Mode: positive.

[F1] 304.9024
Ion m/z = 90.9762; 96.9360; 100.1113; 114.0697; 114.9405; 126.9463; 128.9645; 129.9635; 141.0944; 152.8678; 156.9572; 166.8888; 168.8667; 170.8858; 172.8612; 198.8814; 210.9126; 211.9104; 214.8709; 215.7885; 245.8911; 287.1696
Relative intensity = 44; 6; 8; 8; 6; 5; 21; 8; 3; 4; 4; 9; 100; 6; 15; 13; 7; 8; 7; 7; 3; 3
Likely inorganic or metal-containing ion.

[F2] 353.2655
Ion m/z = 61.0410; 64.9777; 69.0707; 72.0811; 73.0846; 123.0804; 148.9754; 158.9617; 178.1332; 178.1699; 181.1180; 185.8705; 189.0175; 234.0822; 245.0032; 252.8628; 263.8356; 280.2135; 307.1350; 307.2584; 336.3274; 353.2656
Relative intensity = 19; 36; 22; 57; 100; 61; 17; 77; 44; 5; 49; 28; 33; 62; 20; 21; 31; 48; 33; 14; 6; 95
Fragments with one fitting formula: 123.0804 C8H11O+, 72.0811 C4H10N+. No formula scored well. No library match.

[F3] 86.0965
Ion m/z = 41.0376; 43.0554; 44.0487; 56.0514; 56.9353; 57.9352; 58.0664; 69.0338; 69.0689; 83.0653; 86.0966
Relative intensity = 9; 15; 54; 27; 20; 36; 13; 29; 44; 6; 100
Best ion formula, uncertain: C5H12N+. This spectrum alone may not be enough to confirm it.

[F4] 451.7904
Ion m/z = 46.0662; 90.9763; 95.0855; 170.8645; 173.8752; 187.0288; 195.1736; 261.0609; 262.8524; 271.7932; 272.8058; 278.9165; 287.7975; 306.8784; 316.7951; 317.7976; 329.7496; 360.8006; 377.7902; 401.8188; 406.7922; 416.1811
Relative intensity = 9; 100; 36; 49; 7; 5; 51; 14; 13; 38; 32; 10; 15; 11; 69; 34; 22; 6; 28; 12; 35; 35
Likely inorganic or metal-containing ion.

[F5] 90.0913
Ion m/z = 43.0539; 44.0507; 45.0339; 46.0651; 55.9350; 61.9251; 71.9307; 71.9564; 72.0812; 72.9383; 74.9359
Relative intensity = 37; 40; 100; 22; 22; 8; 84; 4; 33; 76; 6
Ion C4H12NO+, likely [M+H]+ of C4H11NO; structure open.

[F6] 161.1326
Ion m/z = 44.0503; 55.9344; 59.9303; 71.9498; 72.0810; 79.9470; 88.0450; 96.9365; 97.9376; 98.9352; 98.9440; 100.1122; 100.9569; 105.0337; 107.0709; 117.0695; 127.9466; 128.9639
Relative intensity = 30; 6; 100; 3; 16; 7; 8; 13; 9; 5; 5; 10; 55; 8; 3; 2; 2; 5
No formula scored well. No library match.

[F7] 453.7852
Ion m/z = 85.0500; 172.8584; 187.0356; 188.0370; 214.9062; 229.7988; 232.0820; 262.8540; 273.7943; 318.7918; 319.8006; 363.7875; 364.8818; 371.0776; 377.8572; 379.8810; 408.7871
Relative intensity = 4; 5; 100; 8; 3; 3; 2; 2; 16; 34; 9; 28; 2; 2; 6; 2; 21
Likely inorganic or metal-containing ion.

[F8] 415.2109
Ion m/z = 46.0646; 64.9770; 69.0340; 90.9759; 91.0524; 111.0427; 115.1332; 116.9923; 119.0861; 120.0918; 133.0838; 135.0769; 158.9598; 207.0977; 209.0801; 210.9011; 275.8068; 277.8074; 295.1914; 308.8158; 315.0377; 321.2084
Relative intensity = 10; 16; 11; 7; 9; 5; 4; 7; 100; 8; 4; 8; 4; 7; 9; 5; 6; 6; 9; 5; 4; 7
Best ion formula, uncertain: C24H31O6+.
Annotated peaks: 69.0340 C4H5O+ | 119.0861 C9H11+ | 209.0801 C11H13O4+

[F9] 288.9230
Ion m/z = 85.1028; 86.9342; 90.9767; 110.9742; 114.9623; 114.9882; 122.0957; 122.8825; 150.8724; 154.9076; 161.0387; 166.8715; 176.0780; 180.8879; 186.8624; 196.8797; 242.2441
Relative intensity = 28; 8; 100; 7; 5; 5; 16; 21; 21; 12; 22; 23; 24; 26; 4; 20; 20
Likely inorganic or metal-containing ion.

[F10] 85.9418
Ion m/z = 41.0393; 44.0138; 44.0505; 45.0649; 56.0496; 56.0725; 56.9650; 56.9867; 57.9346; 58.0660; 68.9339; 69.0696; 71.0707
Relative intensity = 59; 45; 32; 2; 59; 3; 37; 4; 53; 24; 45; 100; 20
No formula scored well. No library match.

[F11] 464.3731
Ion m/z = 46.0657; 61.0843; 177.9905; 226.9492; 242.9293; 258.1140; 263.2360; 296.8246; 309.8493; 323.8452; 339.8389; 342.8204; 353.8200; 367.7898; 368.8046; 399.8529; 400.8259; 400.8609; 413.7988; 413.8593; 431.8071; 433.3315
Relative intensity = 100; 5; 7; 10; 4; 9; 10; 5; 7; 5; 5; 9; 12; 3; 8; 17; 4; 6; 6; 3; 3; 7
Best ion formula, uncertain: C28H50NO4+.
Annotated peaks: 46.0657 C2H8N+ | 263.2360 C18H31O+ | 433.3315 C27H45O4+ loss of CH5N

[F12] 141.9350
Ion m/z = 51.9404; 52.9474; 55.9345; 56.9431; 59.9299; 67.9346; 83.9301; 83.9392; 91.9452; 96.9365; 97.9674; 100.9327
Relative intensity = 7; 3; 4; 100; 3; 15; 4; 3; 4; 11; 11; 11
Likely inorganic or metal-containing ion.

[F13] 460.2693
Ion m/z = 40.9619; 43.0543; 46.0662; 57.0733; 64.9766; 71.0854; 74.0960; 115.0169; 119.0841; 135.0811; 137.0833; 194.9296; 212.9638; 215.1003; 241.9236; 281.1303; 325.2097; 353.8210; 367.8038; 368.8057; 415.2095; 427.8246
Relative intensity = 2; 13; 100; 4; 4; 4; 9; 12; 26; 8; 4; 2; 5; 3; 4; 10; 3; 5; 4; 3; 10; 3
Fragments with one fitting formula: 74.0960 C4H12N+, 43.0543 C3H7+. No formula scored well. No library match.

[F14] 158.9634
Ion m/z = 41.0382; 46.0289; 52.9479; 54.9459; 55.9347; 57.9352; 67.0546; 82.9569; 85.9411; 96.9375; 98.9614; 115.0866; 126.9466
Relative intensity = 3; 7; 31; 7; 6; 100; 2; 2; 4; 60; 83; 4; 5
Likely inorganic or metal-containing ion.

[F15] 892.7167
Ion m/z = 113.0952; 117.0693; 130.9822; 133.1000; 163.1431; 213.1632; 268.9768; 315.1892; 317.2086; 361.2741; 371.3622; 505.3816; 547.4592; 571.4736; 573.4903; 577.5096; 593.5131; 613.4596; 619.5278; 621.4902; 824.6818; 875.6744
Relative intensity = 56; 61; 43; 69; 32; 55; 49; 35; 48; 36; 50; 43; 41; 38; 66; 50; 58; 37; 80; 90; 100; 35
Fragments with one fitting formula: 117.0693 C9H9+. No formula scored well. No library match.

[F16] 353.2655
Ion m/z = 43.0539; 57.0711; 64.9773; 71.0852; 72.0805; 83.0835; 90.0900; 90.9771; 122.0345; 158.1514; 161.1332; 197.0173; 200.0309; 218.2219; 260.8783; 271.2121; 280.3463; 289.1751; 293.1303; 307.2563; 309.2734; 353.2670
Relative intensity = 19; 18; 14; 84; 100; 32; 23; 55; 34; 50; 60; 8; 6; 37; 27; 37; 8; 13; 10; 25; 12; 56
Fragments with one fitting formula: 122.0345 C5H4N3O+, 72.0805 C4H10N+, 71.0852 C5H11+, 43.0539 C3H7+. No formula scored well. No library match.

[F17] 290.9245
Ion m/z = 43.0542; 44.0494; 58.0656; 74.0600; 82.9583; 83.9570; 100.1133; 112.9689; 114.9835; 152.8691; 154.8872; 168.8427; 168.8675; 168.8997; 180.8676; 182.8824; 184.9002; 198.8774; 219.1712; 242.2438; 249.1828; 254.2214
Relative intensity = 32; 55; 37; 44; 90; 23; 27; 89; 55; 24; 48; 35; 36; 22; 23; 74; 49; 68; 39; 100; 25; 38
Fragments with one fitting formula: 74.0600 C3H8NO+, 44.0494 C2H6N+, 43.0542 C3H7+. No formula scored well. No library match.

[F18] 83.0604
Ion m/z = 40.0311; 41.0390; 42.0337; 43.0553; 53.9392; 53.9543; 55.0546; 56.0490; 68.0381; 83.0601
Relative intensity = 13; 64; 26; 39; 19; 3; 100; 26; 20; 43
Ion C4H7N2+, likely [M+H]+ of C4H6N2; structure open.

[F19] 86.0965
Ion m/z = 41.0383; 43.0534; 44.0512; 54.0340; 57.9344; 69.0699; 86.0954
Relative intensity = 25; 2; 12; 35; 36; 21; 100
Composition C5H12N+; not identified further.

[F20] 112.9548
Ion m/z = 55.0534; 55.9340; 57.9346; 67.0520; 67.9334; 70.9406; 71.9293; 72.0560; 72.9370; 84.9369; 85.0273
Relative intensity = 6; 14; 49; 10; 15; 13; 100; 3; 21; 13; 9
Likely inorganic or metal-containing ion.

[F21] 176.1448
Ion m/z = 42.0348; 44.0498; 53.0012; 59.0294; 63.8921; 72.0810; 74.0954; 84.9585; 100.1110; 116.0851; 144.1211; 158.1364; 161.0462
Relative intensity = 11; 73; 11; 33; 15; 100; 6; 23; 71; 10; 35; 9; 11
Fragments with one fitting formula: 72.0810 C4H10N+, 44.0498 C2H6N+. No formula scored well. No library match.

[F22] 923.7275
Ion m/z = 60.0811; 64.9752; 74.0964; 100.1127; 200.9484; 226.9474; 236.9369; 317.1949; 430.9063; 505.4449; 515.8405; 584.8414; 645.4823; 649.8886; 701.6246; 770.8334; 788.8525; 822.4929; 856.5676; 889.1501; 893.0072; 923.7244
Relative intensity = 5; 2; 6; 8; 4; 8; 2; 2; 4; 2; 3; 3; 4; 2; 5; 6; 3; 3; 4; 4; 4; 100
Fragments with one fitting formula: 74.0964 C4H12N+, 60.0811 C3H10N+. No formula scored well. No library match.

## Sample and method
Organism or sample type: Homo sapiens
Acquired on: 6545 Q-TOF LC/MS
Study: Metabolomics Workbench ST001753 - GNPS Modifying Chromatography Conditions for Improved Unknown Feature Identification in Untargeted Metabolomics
Tags: GNPS
MassIVE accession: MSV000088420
